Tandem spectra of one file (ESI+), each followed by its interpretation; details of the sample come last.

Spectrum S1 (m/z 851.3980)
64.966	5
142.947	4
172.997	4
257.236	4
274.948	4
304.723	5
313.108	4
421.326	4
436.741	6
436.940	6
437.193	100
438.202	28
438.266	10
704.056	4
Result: Best ion formula, uncertain: C48H60NaO12+. This scan alone may not settle the call. Confidence 0.71. RT 6.1 min.
Peaks: 313.108 C18H17O5+

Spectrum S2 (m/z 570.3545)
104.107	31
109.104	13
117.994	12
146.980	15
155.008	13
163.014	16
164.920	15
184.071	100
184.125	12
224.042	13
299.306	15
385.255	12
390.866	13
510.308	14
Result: Ion formula C30H53NO7P+; adduct and structure open. This scan alone may not settle the call. RT 6.7 min.

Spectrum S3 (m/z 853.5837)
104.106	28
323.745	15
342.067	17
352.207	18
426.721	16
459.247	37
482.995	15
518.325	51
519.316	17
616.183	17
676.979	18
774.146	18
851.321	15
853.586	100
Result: Fragments with one fitting formula: 104.106 C5H14NO+. Possible markers: 104.106 (choline). RT 6.8 min.

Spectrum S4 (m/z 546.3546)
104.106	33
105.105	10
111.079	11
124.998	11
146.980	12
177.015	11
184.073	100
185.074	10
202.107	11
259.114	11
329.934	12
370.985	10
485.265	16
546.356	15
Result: Likely formula C28H52NO7P ([M+H]+, ion C28H53NO7P+). Class: Glycerophospholipids. Confidence 0.76. RT 6.9 min.
Peaks: 546.356 precursor; 202.107 C9H16NO4+; 184.073 C5H15NO4P+; 177.015 C2H10O7P+; 104.106 C5H14NO+

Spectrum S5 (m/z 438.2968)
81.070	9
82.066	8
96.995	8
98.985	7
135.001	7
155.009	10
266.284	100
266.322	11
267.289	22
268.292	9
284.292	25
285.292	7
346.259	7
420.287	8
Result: Probably LPE O-16:1, C21H44NO6P, as [M+H]+. Confidence 0.75. RT 7.0 min.
Peaks: 420.287 C21H43NO5P+; 266.284 C18H36N+; 98.985 H4O4P+; 81.070 C6H9+

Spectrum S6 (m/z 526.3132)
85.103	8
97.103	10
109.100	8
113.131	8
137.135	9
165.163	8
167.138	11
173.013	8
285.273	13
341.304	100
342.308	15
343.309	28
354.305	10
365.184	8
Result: Best ion formula, uncertain: C24H49NO9P+. Class: Glycerophospholipids. Confidence 0.73. RT 7.2 min.
Peaks: 341.304 C21H41O3+; 165.163 C12H21+

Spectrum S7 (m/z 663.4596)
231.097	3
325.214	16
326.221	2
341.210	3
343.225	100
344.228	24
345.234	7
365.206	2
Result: Ion formula C40H64NaO6+; adduct and structure open. This scan alone may not settle the call. Confidence 0.96. RT 7.3 min.
Peaks: 325.214 C20H30NaO2+

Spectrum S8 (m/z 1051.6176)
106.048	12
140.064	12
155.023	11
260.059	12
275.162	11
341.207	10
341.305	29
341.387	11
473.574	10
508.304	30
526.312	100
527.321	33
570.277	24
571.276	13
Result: Best ion formula, uncertain: C48H97N2O18P2+. This scan alone may not settle the call. Some main peaks are unassigned, so the spectrum may be mixed. RT 7.4 min.

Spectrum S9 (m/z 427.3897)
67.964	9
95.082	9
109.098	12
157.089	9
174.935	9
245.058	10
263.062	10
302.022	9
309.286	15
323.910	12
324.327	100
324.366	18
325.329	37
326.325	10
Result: Likely formula C25H50N2O3 ([M+H]+, ion C25H51N2O3+). RT 7.4 min.

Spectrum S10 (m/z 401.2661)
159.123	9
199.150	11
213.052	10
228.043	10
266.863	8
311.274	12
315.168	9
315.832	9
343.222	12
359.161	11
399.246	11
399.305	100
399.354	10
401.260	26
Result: Best ion formula, uncertain: C23H38NaO4+. Another ion of the same compound would help confirm this. Some main peaks are unassigned, so the spectrum may be mixed. RT 8.1 min.

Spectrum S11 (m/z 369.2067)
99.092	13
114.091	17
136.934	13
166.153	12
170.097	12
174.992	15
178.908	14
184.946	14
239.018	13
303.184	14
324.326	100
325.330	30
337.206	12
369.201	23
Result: Fragments with one fitting formula: 170.097 C12H12N+, 99.092 C5H11N2+. RT 8.4 min.

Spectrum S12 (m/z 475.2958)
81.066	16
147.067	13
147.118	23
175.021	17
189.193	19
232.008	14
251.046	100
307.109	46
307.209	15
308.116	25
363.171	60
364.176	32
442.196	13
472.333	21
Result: Likely formula C28H43O4P ([M+H]+, ion C28H44O4P+). Class: Organic phosphoric acids and derivatives. Confidence 0.77. RT 8.7 min.
Peaks: 363.171 C20H28O4P+; 308.116 C16H21O4P+•; 307.109 C16H20O4P+; 251.046 C12H12O4P+; 147.118 C11H15+
Chance of each structure for C28H43O4P [M+H]+: 0.31 CC(C)(C)CC(C)(C)c1ccc(OP(=O)(O)Oc2ccc(C(C)(C)CC(C)(C)C)cc2)cc1; 0.16 bis(4-tert-butylphenyl) 2-ethylhexyl phosphate, CCCCC(CC)COP(=O)(Oc1ccc(C(C)(C)C)cc1)Oc1ccc(C(C)(C)C)cc1; 0.07 bis(4-octylphenyl) hydrogen phosphate, CCCCCCCCc1ccc(OP(=O)(O)Oc2ccc(CCCCCCCC)cc2)cc1; 0.05 bis(2,4-ditert-butylphenyl) hydrogen phosphate, CC(C)(C)c1ccc(OP(=O)(O)Oc2ccc(C(C)(C)C)cc2C(C)(C)C)c(C(C)(C)C)c1; 0.04 bis[4-(2-methylheptan-2-yl)phenyl] hydrogen phosphate, CCCCCC(C)(C)c1ccc(OP(=O)(O)Oc2ccc(C(C)(C)CCCCC)cc2)cc1; 0.37 something else

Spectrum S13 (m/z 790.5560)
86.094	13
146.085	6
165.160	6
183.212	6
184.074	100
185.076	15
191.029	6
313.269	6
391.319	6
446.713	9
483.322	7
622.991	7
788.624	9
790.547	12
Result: A weak lead: PC 34:2;O2, C42H80NO10P, [M+H]+. Confidence 0.58. RT 9.0 min.
Peaks: 483.322 C27H48O5P+; 391.319 C25H43O3+; 184.074 C5H15NO4P+

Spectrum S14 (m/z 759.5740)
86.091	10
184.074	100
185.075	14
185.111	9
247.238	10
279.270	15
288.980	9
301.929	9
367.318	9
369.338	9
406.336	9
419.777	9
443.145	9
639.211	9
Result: A weak lead: PC 34:2, C42H80NO8P, [M+H]+. What was isolated is the M+1 isotope of that ion. Confidence 0.57. RT 9.1 min.

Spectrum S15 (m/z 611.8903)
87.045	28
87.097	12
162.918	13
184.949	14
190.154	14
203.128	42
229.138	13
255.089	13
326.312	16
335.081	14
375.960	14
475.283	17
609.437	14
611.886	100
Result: Fragments with one fitting formula: 87.045 C4H7O2+. RT 9.3 min.

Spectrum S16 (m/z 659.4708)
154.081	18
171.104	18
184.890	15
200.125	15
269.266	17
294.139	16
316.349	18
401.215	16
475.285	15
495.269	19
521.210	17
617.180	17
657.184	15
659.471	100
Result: Best ion formula, uncertain: C34H68NaO10+. Another ion of the same compound would help confirm this. Some main peaks are unassigned, so the spectrum may be mixed. RT 9.6 min.

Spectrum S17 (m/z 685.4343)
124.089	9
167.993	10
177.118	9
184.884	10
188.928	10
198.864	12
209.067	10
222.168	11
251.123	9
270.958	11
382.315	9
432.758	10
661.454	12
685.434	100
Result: Ion formula C42H63NaO4P+; adduct and structure open. Another ion of the same compound would help confirm this. RT 9.7 min.

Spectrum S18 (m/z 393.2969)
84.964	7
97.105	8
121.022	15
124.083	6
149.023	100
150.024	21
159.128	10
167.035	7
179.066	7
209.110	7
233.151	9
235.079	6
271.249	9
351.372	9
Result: Ion formula C22H42NaO4+; adduct and structure open. This scan alone may not settle the call. RT 9.9 min.

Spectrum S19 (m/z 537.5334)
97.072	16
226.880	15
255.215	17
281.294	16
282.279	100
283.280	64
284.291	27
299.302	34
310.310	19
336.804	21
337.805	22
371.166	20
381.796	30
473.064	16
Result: Best ion formula, uncertain: C34H69N2O2+. Some main peaks are unassigned, so the spectrum may be mixed. RT 10.6 min.

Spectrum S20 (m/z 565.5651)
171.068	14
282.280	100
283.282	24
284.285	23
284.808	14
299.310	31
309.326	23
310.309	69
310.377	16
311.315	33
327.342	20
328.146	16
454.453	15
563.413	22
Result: Best ion formula, uncertain: C36H73N2O2+. Some main peaks are unassigned, so the spectrum may be mixed. RT 10.7 min.

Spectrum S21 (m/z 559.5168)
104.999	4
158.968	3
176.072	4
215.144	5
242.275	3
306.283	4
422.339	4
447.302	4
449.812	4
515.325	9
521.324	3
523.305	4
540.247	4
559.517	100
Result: Best ion formula, uncertain: C34H68N2NaO2+. Another ion of the same compound would help confirm this. RT 10.7 min.

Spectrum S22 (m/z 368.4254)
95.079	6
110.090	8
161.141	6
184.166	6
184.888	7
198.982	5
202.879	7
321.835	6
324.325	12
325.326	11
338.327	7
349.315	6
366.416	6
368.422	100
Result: Best ion formula, uncertain: C25H54N+. This scan alone may not settle the call. RT 11.0 min.

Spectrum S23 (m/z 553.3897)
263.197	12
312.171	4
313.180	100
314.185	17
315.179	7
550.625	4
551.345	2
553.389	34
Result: Best ion formula, uncertain: C30H58NaO5S+. Confidence 0.67. RT 11.0 min.
Peaks: 553.389 precursor; 313.180 C15H30NaO3S+; 263.197 C15H28NaO2+
Chance of each structure for C30H58O5S [M+Na]+: 0.35 Didodecyl 3,3'-sulphinylbispropionate, CCCCCCCCCCCCOC(=O)CC[S+]([O-])CCC(=O)OCCCCCCCCCCCC; 0.65 something else

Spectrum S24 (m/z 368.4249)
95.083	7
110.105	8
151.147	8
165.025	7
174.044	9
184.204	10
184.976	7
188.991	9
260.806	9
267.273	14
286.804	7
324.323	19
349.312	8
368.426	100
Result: Best ion formula, uncertain: C25H54N+. This scan alone may not settle the call. RT 12.5 min.

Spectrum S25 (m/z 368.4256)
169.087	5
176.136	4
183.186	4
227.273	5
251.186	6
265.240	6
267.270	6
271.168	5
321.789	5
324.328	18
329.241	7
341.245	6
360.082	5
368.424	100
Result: Best ion formula, uncertain: C25H54N+. This scan alone may not settle the call. RT 13.1 min.

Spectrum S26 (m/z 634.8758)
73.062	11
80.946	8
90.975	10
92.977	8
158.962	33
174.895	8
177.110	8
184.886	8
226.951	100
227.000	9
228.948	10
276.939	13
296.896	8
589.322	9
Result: Reads as inorganic or metal-containing ion. Confidence 0.65. RT 13.2 min.

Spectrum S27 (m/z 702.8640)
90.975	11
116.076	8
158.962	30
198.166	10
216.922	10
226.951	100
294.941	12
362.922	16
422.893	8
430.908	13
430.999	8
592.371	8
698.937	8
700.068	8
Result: Reads as salt cluster ion (C10H6O16F6Na9+). This scan alone may not settle the call. Confidence 0.89. RT 13.2 min.

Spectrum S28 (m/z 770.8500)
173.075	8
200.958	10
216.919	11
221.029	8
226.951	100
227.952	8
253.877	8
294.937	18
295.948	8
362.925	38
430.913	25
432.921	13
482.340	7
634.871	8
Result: Reads as salt cluster ion (C11H7O18F6Na10+). This scan alone may not settle the call. Confidence 0.88. RT 13.2 min.

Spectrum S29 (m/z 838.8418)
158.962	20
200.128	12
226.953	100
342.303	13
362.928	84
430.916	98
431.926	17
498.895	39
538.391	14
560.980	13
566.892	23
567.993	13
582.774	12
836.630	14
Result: Reads as salt cluster ion (C12H12O24Na13+). This scan alone may not settle the call. Confidence 0.67. RT 13.2 min.

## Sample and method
Source: Mus musculus
Acquired on: maXis
Preparation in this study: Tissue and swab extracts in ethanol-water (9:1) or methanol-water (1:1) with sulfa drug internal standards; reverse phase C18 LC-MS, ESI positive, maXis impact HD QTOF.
Health: healthy
Extract: ethanol-water (9:1)
Sex: female
Genotype: germ free
Method: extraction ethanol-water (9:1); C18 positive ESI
Data set: 3D Germ Free and Specific Pathogen Free Mice
